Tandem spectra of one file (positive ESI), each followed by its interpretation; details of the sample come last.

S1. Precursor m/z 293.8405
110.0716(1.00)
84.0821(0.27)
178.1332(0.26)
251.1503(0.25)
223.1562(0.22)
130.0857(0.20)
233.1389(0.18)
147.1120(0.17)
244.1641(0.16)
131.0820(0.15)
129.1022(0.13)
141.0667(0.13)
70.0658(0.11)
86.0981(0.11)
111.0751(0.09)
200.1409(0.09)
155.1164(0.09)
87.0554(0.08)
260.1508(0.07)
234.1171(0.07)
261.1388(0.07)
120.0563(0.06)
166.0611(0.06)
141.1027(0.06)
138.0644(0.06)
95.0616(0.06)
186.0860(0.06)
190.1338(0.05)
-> By mass alone: 87.0554 C3H7N2O+, 70.0658 C4H8N+. Retention 2.7 min.

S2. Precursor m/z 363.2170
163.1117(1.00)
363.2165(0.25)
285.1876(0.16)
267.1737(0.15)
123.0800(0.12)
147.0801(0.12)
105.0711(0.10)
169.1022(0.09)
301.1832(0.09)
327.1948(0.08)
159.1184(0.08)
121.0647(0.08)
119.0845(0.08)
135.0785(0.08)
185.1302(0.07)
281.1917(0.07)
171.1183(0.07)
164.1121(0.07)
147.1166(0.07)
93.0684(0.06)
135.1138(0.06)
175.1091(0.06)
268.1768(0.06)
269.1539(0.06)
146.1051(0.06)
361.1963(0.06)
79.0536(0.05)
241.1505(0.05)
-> C21H31O5+; most likely C21H30O5 as [M+H]+. No structure assigned. Class: Steroids and steroid derivatives. Estimated probability 0.92. Retention 3.9 min.
Peak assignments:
  363.2165 precursor
  327.1948 C21H27O3+
  269.1539 C18H21O2+
  169.1022 C13H13+
  163.1117 C11H15O+
  147.1166 C11H15+
  147.0801 C10H11O+
  123.0800 C8H11O+
  121.0647 C8H9O+
  79.0536 C6H7+
Chance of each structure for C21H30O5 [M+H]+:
  CC12CCC(=O)C=C1CCC1C2C(=O)CC2(C)C1CCC2(O)C(O)CO 0.16
  CC(=O)C1C(O)C(O)C2C3CCC4=CC(=O)CCC4(C)C3C(O)CC12C 0.03
  CC12CCC(=O)C=C1CCC1C2C(=O)CC2(C)C(C(O)CO)CCC12O 0.03
  not listed 0.78

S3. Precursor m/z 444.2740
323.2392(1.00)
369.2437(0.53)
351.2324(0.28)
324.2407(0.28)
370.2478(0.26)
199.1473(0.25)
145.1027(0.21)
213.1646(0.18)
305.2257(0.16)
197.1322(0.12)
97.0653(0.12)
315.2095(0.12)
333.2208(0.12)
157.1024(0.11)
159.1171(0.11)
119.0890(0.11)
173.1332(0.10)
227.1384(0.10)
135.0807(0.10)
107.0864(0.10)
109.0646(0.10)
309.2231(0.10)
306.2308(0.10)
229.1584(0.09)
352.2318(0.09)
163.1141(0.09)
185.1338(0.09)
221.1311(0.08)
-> By mass alone: 173.1332 C13H17+, 159.1171 C12H15+, 135.0807 C9H11O+, 109.0646 C7H9O+, 97.0653 C6H9O+. Retention 4.7 min.

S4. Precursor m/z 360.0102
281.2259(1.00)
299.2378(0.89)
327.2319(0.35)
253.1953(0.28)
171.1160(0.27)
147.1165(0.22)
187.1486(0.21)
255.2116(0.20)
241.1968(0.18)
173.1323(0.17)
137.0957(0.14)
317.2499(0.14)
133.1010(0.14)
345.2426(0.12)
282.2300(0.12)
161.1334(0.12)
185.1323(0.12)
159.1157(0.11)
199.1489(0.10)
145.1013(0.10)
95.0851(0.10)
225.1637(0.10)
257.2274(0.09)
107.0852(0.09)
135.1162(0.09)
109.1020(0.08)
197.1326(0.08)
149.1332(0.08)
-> By mass alone: 149.1332 C11H17+, 147.1165 C11H15+, 145.1013 C11H13+, 133.1010 C10H13+, 107.0852 C8H11+. Retention 5.2 min.

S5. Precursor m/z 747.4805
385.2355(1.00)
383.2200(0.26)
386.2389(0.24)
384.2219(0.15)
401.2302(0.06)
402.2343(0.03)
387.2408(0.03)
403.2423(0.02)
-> Ion formula probably C44H68NaO8+. Estimated probability 0.76. Retention 5.2 min.
Peak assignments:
  401.2302 C22H34NaO5+
  385.2355 C22H34NaO4+
  383.2200 C22H32NaO4+

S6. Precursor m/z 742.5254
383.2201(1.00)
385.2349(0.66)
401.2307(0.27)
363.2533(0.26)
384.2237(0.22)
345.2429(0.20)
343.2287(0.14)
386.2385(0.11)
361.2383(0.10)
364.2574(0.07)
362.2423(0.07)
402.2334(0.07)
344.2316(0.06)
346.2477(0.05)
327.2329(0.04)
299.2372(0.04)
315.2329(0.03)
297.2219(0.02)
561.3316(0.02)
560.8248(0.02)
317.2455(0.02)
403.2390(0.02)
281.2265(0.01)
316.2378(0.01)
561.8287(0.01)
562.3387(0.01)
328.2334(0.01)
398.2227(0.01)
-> Ion formula probably C44H72NO8+. Another ion of the same compound would help confirm this. Retention 5.2 min.

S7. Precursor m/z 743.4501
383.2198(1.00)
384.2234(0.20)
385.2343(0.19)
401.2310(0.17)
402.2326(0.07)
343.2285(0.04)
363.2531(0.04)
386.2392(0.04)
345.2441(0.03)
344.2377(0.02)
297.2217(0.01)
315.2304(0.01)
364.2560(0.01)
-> C44H64NaO8+; most likely C22H32O4 as [2M+Na]+. No structure assigned. Another ion of the same compound would help confirm this. Estimated probability 0.89. Retention 5.2 min.
Peak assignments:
  401.2310 C22H34NaO5+
  385.2343 C22H34NaO4+
  383.2198 C22H32NaO4+
  363.2531 C22H35O4+
  343.2285 C22H31O3+

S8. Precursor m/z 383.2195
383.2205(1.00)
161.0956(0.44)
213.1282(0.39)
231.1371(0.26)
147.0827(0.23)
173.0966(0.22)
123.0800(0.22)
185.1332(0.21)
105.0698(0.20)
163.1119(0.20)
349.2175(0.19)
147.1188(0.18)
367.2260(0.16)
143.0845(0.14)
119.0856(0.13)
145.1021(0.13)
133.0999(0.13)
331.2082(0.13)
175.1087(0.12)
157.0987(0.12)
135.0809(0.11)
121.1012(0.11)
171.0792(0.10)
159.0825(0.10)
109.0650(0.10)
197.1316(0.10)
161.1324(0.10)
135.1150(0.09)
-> Ion formula probably C22H32NaO4+. Estimated probability 0.86. Retention 5.2 min.
Peak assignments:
  383.2205 precursor
  213.1282 C15H17O+
  185.1332 C14H17+
  175.1087 C10H16NaO+
  173.0966 C12H13O+
  171.0792 C10H12NaO+
  163.1119 C11H15O+
  161.1324 C12H17+
  161.0956 C11H13O+
  145.1021 C11H13+
  135.0809 C9H11O+
  123.0800 C8H11O+
  121.1012 C9H13+
  119.0856 C9H11+
  109.0650 C7H9O+
  105.0698 C8H9+

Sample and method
Organism or sample type: Acinonyx jubatus
Acquired on: maXis
Study design: Fecal metabolomes of captive cheetahs were profiled during a planned diet change, as part of a study of cheetah liver necrosis syndrome.
Method: C18 UHPLC, maXis Q-TOF, positive mode
Material: feces
Extract: 50% methanol
Treatment: diet transition phase 2
Project: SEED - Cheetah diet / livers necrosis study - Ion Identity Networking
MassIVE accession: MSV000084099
